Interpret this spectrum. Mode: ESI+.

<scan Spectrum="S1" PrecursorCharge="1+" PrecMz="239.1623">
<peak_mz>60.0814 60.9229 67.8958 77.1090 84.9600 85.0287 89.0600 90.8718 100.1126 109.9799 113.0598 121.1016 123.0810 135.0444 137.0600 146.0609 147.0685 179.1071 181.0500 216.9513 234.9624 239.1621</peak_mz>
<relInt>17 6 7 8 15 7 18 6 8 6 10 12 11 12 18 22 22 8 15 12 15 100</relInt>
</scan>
Best ion formula, uncertain: C12H24NaO3+. Another ion of the same compound would help confirm this. It comes off at 193 s.

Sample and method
Mass spectrometer: Q Exactive
Sample metadata: run type: blank
Dataset: U19 T1000 Serum Untargeted Metabolomics
